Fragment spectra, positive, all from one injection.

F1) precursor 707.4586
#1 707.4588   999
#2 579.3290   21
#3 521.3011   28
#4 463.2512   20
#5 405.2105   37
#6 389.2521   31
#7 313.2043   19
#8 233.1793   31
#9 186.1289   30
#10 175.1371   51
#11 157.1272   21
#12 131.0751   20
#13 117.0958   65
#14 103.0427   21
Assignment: Ion formula probably C34H68NaO13+. This scan alone may not settle the call. Elutes at 8.1 min.

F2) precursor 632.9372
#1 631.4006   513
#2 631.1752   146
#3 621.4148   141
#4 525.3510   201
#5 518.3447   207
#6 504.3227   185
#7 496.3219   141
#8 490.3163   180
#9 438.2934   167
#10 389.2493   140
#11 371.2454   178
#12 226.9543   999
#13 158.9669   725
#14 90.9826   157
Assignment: Likely inorganic or metal-containing ion. This scan alone may not settle the call. (p = 0.72). Elutes at 11.8 min.

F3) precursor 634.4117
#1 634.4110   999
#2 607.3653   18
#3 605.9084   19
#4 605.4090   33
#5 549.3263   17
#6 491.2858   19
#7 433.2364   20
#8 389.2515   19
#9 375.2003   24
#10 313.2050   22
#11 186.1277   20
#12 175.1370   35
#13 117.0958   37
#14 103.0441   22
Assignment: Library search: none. No confident formula. Elutes at 7.9 min.

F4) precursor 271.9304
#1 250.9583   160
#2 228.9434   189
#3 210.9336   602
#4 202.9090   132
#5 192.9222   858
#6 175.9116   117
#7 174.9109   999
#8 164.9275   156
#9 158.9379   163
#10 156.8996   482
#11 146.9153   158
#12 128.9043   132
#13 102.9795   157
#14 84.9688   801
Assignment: Likely inorganic or metal-containing ion. (p = 0.80). Elutes at 12.5 min.

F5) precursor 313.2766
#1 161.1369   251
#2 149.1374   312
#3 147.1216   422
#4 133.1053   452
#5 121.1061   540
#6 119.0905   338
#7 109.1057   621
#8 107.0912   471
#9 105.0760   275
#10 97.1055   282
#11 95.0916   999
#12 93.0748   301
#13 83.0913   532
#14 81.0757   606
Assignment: Ion formula probably C19H37O3+. This scan alone may not settle the call. Much of the strong signal is not assigned to this ion. Elutes at 7.7 min.

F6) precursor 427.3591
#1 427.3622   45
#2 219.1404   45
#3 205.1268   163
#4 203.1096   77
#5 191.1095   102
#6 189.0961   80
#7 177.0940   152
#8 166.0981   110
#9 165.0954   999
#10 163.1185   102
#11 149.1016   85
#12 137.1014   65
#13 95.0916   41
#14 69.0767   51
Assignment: Ion formula probably C29H47O2+. This scan alone may not settle the call. Much of the strong signal is not assigned to this ion. Elutes at 8.2 min.

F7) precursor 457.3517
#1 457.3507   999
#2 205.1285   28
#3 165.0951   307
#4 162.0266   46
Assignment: Ion formula probably C26H49O6+. This scan alone may not settle the call. Elutes at 8.0 min.

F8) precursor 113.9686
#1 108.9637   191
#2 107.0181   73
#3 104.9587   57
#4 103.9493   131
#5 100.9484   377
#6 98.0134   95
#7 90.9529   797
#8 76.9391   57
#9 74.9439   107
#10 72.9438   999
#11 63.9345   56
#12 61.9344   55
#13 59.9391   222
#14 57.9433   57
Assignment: Likely inorganic or metal-containing ion. (p = 0.80). Elutes at 12.4 min.

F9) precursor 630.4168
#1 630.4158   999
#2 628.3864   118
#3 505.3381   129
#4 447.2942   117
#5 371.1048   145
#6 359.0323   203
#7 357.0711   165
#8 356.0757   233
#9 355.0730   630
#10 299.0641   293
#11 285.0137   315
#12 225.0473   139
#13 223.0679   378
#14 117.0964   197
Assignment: Likely siloxane background ion. (p = 0.95). Elutes at 9.1 min.

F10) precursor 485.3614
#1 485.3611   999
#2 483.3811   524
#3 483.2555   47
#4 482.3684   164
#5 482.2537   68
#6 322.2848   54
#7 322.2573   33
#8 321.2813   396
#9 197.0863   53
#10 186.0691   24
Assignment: Ion formula probably C29H50NaO4+. Another ion of the same compound would help confirm this. Elutes at 8.0 min.

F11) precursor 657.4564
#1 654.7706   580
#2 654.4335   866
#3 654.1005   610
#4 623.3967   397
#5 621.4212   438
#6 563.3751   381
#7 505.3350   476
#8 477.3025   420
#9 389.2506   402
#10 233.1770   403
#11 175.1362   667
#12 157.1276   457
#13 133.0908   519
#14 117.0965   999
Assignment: Ion formula probably C34H66NaO10+. The call may need more than this one scan. Much of the strong signal is not assigned to this ion. Elutes at 9.5 min.

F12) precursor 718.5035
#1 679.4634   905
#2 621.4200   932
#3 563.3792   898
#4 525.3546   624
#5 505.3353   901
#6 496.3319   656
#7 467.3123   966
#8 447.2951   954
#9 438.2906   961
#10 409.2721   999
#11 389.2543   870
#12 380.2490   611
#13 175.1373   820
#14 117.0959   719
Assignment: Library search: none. Tentative formulas, best first: C38H73NO9P+ (score 0.27, explains 83%). Elutes at 11.7 min.

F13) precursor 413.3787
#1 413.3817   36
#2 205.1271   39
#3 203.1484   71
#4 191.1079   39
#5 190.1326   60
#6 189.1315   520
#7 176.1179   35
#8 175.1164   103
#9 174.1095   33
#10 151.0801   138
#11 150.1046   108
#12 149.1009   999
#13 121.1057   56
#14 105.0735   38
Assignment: Ion formula probably C29H49O+. This scan alone may not settle the call. Much of the strong signal is not assigned to this ion. Elutes at 8.0 min.

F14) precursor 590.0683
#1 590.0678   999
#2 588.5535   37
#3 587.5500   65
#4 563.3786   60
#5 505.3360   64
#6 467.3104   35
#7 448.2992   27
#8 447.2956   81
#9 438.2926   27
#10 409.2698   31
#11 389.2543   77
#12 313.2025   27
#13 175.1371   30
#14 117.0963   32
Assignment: Likely inorganic or metal-containing ion. This scan alone may not settle the call. (p = 0.78). Elutes at 10.1 min.

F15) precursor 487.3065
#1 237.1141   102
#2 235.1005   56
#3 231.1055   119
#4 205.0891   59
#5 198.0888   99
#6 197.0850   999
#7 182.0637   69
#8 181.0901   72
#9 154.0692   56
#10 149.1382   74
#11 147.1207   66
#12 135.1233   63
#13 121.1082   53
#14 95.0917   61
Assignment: Composition C29H43O6+; not identified further. This scan alone may not settle the call. Much of the strong signal is not assigned to this ion. Elutes at 7.9 min.

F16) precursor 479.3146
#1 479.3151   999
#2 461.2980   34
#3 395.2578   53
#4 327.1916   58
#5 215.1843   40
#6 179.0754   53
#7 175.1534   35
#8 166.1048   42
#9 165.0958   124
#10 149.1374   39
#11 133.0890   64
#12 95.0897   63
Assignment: Ion formula probably C29H44NaO4+. This scan alone may not settle the call. Elutes at 7.6 min.

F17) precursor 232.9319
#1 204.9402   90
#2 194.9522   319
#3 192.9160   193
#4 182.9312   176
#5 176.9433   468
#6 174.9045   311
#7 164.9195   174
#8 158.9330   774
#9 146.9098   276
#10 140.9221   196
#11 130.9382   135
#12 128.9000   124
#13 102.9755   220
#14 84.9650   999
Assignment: Likely inorganic or metal-containing ion. (p = 0.80). Elutes at 12.5 min.

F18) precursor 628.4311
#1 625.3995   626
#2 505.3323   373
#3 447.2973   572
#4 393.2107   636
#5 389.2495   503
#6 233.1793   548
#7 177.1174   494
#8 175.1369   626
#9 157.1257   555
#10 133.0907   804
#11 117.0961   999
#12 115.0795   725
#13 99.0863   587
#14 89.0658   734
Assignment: Likely siloxane background ion. This scan alone may not settle the call. (p = 0.93). Elutes at 9.0 min.

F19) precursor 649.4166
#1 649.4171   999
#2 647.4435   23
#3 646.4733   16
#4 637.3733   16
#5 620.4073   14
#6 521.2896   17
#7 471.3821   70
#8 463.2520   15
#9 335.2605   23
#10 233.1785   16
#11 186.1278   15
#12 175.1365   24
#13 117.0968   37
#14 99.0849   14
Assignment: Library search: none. No confident formula. Elutes at 7.7 min.

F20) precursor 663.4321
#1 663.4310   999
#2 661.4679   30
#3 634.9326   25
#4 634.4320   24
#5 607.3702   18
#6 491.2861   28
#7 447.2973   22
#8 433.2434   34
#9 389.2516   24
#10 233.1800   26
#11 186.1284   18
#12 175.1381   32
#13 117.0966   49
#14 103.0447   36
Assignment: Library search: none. No confident formula. Neutral losses: C4H8 to 607.3702. Elutes at 8.2 min.

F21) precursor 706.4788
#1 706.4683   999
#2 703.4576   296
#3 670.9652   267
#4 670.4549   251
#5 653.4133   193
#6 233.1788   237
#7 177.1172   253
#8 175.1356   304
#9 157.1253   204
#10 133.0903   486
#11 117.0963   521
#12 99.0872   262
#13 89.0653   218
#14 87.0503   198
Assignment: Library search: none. No confident formula. Neutral losses: 2 H2O to 670.4549. Elutes at 9.0 min.

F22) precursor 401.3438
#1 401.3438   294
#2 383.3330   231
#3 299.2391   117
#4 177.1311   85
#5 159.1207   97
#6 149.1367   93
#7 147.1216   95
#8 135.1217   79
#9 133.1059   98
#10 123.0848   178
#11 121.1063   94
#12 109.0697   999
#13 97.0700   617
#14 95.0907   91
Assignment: Likely formula C27H44O2 ([M+H]+, ion C27H45O2+). Much of the strong signal is not assigned to this ion. Elutes at 8.2 min.

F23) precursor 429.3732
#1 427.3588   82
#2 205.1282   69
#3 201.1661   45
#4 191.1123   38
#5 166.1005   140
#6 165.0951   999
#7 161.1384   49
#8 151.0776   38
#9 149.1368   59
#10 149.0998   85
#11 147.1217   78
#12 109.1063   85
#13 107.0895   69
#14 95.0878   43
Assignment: Ion formula probably C29H49O2+. This scan alone may not settle the call. Much of the strong signal is not assigned to this ion. Elutes at 7.5 min.

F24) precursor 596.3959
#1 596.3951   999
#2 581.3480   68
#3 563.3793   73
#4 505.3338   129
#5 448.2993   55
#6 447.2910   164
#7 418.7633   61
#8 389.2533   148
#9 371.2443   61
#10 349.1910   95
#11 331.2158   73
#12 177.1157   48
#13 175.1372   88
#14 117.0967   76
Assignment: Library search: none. Tentative formulas, best first: C36H54NO6+ (score 0.18, explains 77%). Neutral losses: C3H9NO2 to 505.3338. Elutes at 8.9 min.

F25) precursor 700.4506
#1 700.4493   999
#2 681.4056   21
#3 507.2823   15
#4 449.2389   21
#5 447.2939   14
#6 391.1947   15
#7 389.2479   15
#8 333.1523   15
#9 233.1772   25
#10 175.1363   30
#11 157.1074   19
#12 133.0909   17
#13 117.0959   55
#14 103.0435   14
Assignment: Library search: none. No confident formula. Elutes at 7.9 min.

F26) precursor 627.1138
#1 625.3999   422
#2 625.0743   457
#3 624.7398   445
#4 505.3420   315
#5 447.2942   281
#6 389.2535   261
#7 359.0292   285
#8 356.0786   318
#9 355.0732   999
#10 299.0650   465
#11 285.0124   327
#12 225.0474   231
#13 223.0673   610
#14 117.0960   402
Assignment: Likely siloxane background ion. (p = 0.95). Elutes at 9.0 min.

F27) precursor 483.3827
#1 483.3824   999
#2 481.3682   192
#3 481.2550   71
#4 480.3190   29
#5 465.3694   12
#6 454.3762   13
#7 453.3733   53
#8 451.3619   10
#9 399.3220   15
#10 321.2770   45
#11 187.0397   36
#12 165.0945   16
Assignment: Ion formula probably C30H52NaO3+. This scan alone may not settle the call. Elutes at 8.1 min.

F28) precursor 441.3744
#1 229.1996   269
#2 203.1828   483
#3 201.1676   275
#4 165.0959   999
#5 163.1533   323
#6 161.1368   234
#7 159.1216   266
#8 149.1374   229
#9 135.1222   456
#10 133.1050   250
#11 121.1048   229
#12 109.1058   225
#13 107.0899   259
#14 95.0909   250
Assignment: Composition C30H49O2+; not identified further. This scan alone may not settle the call. Much of the strong signal is not assigned to this ion. Elutes at 7.6 min.

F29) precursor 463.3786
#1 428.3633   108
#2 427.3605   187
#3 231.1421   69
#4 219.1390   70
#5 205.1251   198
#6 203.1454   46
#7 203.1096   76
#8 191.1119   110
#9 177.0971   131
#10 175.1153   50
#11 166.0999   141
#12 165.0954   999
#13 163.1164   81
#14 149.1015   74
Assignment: Ion formula probably C29H51O4+. Another ion of the same compound would help confirm this. Much of the strong signal is not assigned to this ion. Elutes at 8.3 min.

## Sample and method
Organism: Mus musculus
Acquired on: impact
Study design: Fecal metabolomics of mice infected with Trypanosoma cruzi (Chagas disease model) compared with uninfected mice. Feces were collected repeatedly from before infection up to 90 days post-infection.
Sample metadata: method: LC-MS C18 positive ESI, maXis Impact; treatment: Trypanosoma cruzi infection (CL+Luc); material: feces; infection phase: post; health: Chagas disease (infected); latitude and longitude as deposited: 32.84 N, 117.26 W; time: day 7 post-infection; extract: 50% methanol
